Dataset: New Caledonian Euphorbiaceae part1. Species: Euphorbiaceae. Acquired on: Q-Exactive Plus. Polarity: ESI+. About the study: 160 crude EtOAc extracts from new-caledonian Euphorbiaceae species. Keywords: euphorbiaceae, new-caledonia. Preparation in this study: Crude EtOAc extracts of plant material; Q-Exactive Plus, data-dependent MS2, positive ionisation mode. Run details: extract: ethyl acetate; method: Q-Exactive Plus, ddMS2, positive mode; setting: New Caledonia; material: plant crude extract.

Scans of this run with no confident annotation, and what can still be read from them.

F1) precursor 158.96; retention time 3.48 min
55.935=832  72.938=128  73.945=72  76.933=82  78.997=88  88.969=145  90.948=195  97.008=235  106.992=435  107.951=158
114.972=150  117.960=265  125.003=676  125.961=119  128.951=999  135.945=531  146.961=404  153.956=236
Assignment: Reads as inorganic or metal-containing ion. Confidence 0.80.

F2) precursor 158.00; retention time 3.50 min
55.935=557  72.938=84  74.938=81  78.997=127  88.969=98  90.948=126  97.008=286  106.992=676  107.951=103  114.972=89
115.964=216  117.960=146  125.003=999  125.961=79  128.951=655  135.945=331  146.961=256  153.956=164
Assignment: Reads as inorganic or metal-containing ion. Confidence 0.80.

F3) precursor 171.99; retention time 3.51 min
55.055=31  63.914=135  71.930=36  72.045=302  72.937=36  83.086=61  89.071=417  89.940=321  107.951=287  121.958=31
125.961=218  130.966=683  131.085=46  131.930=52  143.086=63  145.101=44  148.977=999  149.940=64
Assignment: Reads as inorganic or metal-containing ion. Confidence 0.80.

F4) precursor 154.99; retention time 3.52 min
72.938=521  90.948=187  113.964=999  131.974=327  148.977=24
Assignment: Reads as inorganic or metal-containing ion. Confidence 0.80.

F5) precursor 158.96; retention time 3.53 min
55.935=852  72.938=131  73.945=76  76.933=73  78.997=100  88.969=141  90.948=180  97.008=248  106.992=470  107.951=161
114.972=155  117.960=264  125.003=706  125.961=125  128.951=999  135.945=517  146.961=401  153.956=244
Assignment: Reads as inorganic or metal-containing ion. Confidence 0.80.

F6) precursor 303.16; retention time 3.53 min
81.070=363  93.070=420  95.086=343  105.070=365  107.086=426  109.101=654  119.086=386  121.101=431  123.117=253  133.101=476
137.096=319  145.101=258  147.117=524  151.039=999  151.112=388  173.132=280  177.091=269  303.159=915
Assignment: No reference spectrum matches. No formula scored well. Fragments with one fitting formula: 173.132 C13H17+, 151.112 C10H15O+, 137.096 C9H13O+, 119.086 C9H11+, 109.101 C8H13+, 107.086 C8H11+, 105.070 C8H9+, 95.086 C7H11+, 93.070 C7H9+, 81.070 C6H9+.

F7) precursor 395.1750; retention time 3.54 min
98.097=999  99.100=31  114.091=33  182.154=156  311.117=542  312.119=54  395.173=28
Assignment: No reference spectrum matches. No formula scored well. Fragments with one fitting formula: 98.097 C6H12N+.

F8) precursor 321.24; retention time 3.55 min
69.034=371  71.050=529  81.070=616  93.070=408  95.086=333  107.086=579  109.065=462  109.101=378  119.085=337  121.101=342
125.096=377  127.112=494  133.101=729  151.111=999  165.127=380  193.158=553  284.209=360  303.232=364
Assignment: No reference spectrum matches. No formula scored well. Fragments with one fitting formula: 127.112 C8H15O+, 125.096 C8H13O+, 119.085 C9H11+, 109.101 C8H13+, 109.065 C7H9O+, 107.086 C8H11+, 95.086 C7H11+, 93.070 C7H9+, 81.070 C6H9+, 71.050 C4H7O+, 69.034 C4H5O+.

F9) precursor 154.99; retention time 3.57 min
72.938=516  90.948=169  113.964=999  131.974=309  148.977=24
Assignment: Reads as inorganic or metal-containing ion. Confidence 0.80.

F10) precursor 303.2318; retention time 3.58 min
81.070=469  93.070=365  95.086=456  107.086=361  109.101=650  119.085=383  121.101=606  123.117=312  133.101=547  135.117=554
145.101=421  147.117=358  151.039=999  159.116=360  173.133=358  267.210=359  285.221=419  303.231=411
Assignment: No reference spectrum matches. No formula scored well. Fragments with one fitting formula: 173.133 C13H17+, 119.085 C9H11+, 109.101 C8H13+, 107.086 C8H11+, 95.086 C7H11+, 93.070 C7H9+, 81.070 C6H9+.

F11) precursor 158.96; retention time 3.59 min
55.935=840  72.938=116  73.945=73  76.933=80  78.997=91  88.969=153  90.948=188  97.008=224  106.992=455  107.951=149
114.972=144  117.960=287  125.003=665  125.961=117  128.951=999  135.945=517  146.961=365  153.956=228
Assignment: Reads as inorganic or metal-containing ion. Confidence 0.80.

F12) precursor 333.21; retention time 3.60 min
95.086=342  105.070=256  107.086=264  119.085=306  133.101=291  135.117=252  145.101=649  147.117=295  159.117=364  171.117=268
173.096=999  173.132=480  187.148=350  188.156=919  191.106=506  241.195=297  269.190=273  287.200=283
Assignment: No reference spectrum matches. No formula scored well. Fragments with one fitting formula: 173.132 C13H17+, 171.117 C13H15+, 119.085 C9H11+, 107.086 C8H11+, 105.070 C8H9+, 95.086 C7H11+.

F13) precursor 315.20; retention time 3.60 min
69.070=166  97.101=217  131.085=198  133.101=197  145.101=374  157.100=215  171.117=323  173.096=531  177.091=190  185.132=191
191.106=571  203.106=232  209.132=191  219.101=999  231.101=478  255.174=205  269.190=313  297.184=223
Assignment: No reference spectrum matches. No formula scored well. Fragments with one fitting formula: 97.101 C7H13+, 69.070 C5H9+.

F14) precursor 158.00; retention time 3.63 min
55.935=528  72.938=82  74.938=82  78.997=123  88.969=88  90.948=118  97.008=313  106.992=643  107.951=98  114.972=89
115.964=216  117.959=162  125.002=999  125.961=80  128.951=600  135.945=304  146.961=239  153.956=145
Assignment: Reads as inorganic or metal-containing ion. Confidence 0.80.

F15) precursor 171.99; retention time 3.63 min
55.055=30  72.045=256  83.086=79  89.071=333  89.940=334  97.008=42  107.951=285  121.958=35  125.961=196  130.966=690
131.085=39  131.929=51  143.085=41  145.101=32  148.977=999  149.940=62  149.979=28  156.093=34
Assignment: Reads as inorganic or metal-containing ion. Confidence 0.80.

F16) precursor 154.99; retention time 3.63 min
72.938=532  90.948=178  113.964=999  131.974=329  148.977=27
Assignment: Reads as inorganic or metal-containing ion. Confidence 0.80.

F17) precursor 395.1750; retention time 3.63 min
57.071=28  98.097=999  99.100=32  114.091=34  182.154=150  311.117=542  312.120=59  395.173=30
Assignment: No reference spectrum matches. No formula scored well. Fragments with one fitting formula: 98.097 C6H12N+.

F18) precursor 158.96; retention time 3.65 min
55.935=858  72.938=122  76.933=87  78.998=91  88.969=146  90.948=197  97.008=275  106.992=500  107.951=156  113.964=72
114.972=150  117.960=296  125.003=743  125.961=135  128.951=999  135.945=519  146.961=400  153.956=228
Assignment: Reads as inorganic or metal-containing ion. Confidence 0.80.

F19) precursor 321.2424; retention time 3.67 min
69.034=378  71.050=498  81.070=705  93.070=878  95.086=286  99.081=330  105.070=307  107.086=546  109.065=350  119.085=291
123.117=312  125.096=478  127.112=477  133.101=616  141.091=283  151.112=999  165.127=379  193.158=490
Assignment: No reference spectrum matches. No formula scored well. Fragments with one fitting formula: 165.127 C11H17O+, 151.112 C10H15O+, 141.091 C8H13O2+, 127.112 C8H15O+, 125.096 C8H13O+, 119.085 C9H11+, 109.065 C7H9O+, 107.086 C8H11+, 105.070 C8H9+, 99.081 C6H11O+, 95.086 C7H11+, 93.070 C7H9+, 81.070 C6H9+, 71.050 C4H7O+, 69.034 C4H5O+.

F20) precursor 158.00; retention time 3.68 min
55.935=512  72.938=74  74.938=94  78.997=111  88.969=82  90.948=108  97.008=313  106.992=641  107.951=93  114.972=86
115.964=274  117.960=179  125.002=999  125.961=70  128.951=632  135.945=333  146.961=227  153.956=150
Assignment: Reads as inorganic or metal-containing ion. Confidence 0.80.

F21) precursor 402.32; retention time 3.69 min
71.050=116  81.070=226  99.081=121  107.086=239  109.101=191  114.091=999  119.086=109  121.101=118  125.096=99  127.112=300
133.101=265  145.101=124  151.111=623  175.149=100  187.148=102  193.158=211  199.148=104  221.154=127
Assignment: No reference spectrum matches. No formula scored well. Fragments with one fitting formula: 127.112 C8H15O+, 125.096 C8H13O+, 119.086 C9H11+, 114.091 C6H12NO+, 109.101 C8H13+, 107.086 C8H11+, 99.081 C6H11O+, 81.070 C6H9+, 71.050 C4H7O+.

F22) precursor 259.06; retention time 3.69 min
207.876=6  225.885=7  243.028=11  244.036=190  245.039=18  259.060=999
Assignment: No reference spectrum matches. No formula scored well.

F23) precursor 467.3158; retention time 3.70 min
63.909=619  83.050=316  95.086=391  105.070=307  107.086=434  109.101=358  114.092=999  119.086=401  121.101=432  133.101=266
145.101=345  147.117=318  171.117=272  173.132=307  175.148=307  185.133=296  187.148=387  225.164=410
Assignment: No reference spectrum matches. No formula scored well. Fragments with one fitting formula: 173.132 C13H17+, 171.117 C13H15+, 119.086 C9H11+, 114.092 C6H12NO+, 109.101 C8H13+, 107.086 C8H11+, 105.070 C8H9+, 95.086 C7H11+, 83.050 C5H7O+.

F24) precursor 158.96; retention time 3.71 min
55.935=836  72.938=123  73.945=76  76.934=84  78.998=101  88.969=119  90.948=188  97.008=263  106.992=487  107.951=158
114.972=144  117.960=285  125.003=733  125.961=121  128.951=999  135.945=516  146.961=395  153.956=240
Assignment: Reads as inorganic or metal-containing ion. Confidence 0.80.

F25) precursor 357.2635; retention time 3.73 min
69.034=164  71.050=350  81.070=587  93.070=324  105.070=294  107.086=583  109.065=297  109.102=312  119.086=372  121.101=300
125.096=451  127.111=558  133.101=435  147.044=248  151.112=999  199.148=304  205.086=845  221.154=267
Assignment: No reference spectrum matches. No formula scored well. Fragments with one fitting formula: 151.112 C10H15O+, 127.111 C8H15O+, 125.096 C8H13O+, 119.086 C9H11+, 109.102 C8H13+, 109.065 C7H9O+, 107.086 C8H11+, 105.070 C8H9+, 93.070 C7H9+, 81.070 C6H9+, 71.050 C4H7O+, 69.034 C4H5O+.
